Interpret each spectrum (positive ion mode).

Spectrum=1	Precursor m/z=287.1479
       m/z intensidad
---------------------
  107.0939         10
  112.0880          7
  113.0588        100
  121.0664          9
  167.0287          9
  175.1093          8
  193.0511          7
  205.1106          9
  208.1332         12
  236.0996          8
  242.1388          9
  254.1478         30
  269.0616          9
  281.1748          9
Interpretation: Best ion formula, uncertain: C14H23O6+. RT 5.1 min.
Chance of each structure for C14H22O6 [M+H]+: C=C(C)C(=O)OCCOCCOCCOC(=O)C(=C)C (0.38) | something else (0.62)
Peak assignments: 113.0588 C6H9O2+

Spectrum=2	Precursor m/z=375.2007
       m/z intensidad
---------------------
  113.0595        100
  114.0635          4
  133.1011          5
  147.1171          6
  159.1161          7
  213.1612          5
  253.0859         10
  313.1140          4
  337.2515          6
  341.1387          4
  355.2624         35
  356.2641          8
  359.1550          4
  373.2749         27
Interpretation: Low-mass fragments fit 159.1161 C12H15+, 147.1171 C11H15+. Formula: undetermined. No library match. RT 5.1 min.

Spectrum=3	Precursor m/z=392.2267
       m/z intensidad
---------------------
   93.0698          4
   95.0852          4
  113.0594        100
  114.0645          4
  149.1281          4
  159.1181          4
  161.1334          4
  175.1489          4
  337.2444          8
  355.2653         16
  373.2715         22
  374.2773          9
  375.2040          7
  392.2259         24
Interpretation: Best ion formula, uncertain: C18H34NO8+. The call may need more than this one scan. RT 5.1 min.
Chance of each structure for C18H30O8 [M+NH4]+: 9-(8-carboxyoctanoylperoxy)-9-oxononanoic acid, O=C(O)CCCCCCCC(=O)OOC(=O)CCCCCCCC(=O)O (0.25) | something else (0.75)
Peak assignments: 392.2259 C18H34NO8+ (precursor) | 113.0594 C6H9O2+

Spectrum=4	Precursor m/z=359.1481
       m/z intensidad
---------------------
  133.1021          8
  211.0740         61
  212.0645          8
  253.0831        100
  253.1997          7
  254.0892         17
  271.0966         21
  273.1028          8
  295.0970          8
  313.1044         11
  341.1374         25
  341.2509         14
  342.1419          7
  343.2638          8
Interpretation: Likely formula C20H22O6 ([M+H]+, ion C20H23O6+). RT 5.2 min.
Chance of each structure for C20H22O6 [M+H]+: Isobutyryl Alkannin, CC(C)=CCC(OC(=O)C(C)C)C1=CC(=O)c2c(O)ccc(O)c2C1=O (0.22) | something else (0.78)
Peak assignments: 341.1374 C20H21O5+ (loss of H2O) | 313.1044 C18H17O5+ (loss of C2H6O) | 295.0970 C18H15O4+ (loss of C2H8O2) | 271.0966 C16H15O4+ (loss of C4H8O2) | 253.0831 C16H13O3+ | 211.0740 C14H11O2+

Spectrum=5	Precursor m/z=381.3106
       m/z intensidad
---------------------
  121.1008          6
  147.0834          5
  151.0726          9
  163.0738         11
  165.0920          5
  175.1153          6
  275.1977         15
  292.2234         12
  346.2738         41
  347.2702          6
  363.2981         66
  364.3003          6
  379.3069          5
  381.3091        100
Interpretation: Best ion formula, uncertain: C22H41N2O3+. RT 5.2 min.
Peak assignments: 381.3091 C22H41N2O3+ (precursor) | 363.2981 C22H39N2O2+ (loss of H2O) | 347.2702 C21H35N2O2+ (loss of CH6O) | 346.2738 C22H36NO2+ (loss of H2O + NH3) | 163.0738 C10H11O2+ | 121.1008 C9H13+

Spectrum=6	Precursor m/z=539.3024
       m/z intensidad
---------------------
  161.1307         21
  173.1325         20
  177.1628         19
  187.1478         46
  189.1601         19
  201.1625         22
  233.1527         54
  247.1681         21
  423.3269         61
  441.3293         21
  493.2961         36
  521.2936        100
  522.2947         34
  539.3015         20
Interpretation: Best ion formula, uncertain: C29H47O7S+. A better scan would help confirm this. RT 5.2 min.
Peak assignments: 539.3015 C29H47O7S+ (precursor) | 521.2936 C29H45O6S+ (loss of H2O) | 493.2961 C28H45O5S+ (loss of CH2O2) | 423.3269 C26H47O2S+ | 247.1681 C16H23O2+ | 233.1527 C15H21O2+ | 201.1625 C15H21+ | 187.1478 C14H19+ | 177.1628 C13H21+ | 173.1325 C13H17+ | 161.1307 C12H17+

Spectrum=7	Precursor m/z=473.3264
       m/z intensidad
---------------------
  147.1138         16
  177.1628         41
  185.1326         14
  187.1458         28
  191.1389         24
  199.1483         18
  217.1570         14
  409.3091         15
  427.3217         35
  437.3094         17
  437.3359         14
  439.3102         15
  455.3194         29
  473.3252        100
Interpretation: Best ion formula, uncertain: C29H45O5+. RT 5.2 min.

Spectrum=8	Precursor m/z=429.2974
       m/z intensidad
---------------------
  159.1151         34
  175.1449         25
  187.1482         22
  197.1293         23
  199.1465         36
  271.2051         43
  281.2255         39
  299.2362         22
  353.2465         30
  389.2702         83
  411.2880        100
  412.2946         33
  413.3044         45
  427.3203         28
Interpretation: Best ion formula, uncertain: C27H41O4+. RT 5.2 min.

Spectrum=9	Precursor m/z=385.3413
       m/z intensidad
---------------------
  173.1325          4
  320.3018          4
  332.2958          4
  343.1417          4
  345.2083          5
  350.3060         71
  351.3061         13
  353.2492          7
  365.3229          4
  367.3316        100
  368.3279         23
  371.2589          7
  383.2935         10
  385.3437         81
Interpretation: Likely formula C22H44N2O3 ([M+H]+, ion C22H45N2O3+). RT 5.3 min.
Peak assignments: 385.3437 C22H45N2O3+ (precursor) | 367.3316 C22H43N2O2+ (loss of H2O) | 350.3060 C22H40NO2+ (loss of H2O + NH3) | 173.1325 C13H17+

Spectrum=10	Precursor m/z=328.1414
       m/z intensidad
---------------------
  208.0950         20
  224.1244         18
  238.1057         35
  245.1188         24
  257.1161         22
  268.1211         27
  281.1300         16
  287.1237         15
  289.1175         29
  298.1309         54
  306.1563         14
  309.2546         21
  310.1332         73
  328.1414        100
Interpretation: Neutral losses: CH2O to 298.1309, C2H4O2 to 268.1211. Formula: undetermined. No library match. RT 5.3 min.

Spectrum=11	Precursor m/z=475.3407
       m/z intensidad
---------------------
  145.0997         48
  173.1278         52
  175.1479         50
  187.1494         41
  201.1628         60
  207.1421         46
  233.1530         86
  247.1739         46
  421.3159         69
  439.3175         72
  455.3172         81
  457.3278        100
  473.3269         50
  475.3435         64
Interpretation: Likely formula C29H46O5 ([M+H]+, ion C29H47O5+). RT 5.3 min.

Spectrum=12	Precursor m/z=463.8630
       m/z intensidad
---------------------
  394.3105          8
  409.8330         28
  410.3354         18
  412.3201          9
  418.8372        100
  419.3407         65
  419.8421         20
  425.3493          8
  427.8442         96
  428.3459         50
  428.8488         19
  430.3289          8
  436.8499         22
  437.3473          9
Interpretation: Neutral losses: HCN to 436.8499. Formula: undetermined. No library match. RT 5.4 min.

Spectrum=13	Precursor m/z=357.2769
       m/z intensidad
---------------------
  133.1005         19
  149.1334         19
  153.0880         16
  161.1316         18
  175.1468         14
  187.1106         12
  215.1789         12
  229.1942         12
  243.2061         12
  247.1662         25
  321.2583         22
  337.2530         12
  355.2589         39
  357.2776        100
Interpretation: Best ion formula, uncertain: C24H37O2+. RT 5.4 min.

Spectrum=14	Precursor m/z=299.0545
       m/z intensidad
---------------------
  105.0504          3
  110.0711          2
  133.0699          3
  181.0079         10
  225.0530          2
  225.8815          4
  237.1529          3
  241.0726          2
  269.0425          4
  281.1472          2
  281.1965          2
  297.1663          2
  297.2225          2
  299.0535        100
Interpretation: Best ion formula, uncertain: C16H11O6+. RT 5.4 min.

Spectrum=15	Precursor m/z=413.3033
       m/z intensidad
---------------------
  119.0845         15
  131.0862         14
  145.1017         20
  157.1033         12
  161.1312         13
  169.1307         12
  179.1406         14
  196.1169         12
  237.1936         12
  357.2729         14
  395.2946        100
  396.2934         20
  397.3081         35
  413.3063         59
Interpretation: Composition C27H41O3+; not identified further. RT 5.4 min.

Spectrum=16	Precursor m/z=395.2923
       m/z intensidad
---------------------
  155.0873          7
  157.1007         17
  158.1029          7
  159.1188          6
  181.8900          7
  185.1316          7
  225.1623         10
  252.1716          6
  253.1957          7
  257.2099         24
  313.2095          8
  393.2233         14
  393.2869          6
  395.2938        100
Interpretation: Best ion formula, uncertain: C27H39O2+. A better scan would help confirm this. RT 5.4 min.

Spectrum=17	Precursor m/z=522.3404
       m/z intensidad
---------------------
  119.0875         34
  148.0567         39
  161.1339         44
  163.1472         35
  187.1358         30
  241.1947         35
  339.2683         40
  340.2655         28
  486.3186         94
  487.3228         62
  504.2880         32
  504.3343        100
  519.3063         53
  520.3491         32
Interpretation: Neutral losses: 2 H2O to 486.3186. Low-mass fragments fit 163.1472 C12H19+. Formula: undetermined. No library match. RT 5.4 min.

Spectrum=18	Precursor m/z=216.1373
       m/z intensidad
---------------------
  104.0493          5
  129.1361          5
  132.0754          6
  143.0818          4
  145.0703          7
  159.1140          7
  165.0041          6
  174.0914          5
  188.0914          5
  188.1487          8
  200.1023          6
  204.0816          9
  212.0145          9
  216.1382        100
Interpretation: Best ion formula, uncertain: C14H18NO+. A better scan would help confirm this. RT 5.4 min.

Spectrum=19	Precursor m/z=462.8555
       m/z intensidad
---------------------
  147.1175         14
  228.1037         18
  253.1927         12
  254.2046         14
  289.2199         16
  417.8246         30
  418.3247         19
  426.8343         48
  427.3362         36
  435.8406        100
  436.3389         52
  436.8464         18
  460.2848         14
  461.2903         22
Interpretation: Neutral losses: 2 H2O to 426.8343. Formula: undetermined. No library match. RT 5.5 min.

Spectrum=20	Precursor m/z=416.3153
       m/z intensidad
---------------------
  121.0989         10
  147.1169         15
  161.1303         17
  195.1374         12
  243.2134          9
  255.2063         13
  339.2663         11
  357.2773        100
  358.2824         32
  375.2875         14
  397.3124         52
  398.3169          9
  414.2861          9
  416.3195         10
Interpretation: Composition C26H42NO3+; not identified further. Likely class: Steroids and steroid derivatives. A better scan would help confirm this. RT 5.5 min.
Peak assignments: 375.2875 C24H39O3+ (loss of C2H3N) | 357.2773 C24H37O2+ (loss of C2H5NO) | 339.2663 C24H35O+ (loss of C2H7NO2) | 195.1374 C12H19O2+ | 147.1169 C11H15+

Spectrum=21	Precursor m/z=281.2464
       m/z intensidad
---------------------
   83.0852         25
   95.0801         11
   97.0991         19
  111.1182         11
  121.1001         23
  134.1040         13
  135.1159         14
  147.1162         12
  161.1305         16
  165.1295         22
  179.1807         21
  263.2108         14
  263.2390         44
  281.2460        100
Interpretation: Composition C18H33O2+; not identified further. RT 5.6 min.

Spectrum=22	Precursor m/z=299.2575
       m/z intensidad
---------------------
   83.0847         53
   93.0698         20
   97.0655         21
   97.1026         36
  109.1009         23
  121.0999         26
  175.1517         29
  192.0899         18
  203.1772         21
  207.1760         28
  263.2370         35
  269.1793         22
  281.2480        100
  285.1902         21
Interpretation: Composition C18H35O3+; not identified further. RT 5.6 min.

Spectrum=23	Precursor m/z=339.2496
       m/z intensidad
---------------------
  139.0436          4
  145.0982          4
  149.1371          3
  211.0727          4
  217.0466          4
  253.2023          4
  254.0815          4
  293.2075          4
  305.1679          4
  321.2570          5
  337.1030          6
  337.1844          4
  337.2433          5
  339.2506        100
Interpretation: Composition C18H36NaO4+; not identified further. This ion alone may not settle the call. RT 5.6 min.

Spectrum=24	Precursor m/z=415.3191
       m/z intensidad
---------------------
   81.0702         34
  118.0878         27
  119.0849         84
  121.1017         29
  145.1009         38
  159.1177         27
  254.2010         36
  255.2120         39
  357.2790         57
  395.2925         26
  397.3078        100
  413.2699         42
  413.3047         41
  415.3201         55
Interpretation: Composition C27H43O3+; not identified further. RT 5.6 min.

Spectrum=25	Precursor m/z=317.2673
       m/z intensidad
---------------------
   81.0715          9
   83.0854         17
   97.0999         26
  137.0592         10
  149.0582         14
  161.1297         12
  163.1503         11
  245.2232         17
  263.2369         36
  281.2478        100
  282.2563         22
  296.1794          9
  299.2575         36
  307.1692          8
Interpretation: Likely formula C18H36O4 ([M+H]+, ion C18H37O4+). RT 5.6 min.
Peak assignments: 299.2575 C18H35O3+ (loss of H2O) | 281.2478 C18H33O2+ (loss of 2 H2O) | 263.2369 C18H31O+ (loss of 3 H2O) | 97.0999 C7H13+ | 83.0854 C6H11+

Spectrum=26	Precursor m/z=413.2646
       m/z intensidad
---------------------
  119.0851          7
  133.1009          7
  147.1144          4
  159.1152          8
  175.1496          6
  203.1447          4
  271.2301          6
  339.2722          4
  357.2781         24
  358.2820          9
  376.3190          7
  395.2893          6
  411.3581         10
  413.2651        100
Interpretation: Best ion formula, uncertain: C24H38NaO4+. RT 5.6 min.

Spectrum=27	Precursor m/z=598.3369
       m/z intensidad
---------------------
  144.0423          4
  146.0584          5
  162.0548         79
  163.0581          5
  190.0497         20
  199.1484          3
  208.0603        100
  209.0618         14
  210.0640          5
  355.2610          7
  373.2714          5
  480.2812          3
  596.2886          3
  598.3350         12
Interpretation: Formula: undetermined. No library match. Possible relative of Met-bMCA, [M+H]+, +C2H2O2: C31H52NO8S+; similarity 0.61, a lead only. RT 5.7 min.

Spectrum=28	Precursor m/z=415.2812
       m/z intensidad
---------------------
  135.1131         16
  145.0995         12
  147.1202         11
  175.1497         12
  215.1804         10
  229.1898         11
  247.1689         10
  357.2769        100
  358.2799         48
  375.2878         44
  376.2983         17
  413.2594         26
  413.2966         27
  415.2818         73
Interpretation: [M+Na]+ of C24H40O4; probably ChenoDeoxyCholic acid, CC(CCC(=O)O)C1CCC2C3C(O)CC4CC(O)CCC4(C)C3CCC12C or a near isomer. Likely class: Steroids and steroid derivatives. A better scan would help confirm this. RT 5.7 min.
Chance of each structure for C24H40O4 [M+Na]+: Deoxycholic acid, CC(CCC(=O)O)C1CCC2C3CCC4CC(O)CCC4(C)C3CC(O)C12C (0.30) | ChenoDeoxyCholic acid, CC(CCC(=O)O)C1CCC2C3C(O)CC4CC(O)CCC4(C)C3CCC12C (0.07) | CC(CCC(=O)O)C1CCC2C3CCC4CC(O)CCC4(C)C3C(O)CC12C (0.05) | CC(CCC(=O)O)C1CC(O)C2C3CCC4CC(O)CCC4(C)C3CCC12C (0.03) | something else (0.55)
Peak assignments: 415.2818 C24H40NaO4+ (precursor) | 247.1689 C16H23O2+ | 145.0995 C11H13+

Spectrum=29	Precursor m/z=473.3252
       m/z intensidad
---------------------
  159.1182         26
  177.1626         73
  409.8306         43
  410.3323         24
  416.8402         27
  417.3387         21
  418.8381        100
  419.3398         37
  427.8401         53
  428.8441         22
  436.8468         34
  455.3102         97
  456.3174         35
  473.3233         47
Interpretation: Best ion formula, uncertain: C29H45O5+. Some main peaks are unassigned, so the spectrum may be mixed. RT 5.7 min.

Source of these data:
Organism or sample type: Mus musculus
Mass spectrometer: Bruker impact HD (Q-TOF)
Study design: Metabolomics of maternal and fetal tissues and biofluids in a mouse maternal immune stimulation (MIA) model at embryonic day 17.5. Dams were injected with saline or poly(I:C), and many organs were sampled to study the fetomaternal metabolome and the microbiome's role.
Preparation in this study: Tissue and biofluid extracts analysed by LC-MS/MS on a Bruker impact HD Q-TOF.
Treatment: saline (vehicle control)
Material: feces
Time: embryonic day 17.5
Dataset: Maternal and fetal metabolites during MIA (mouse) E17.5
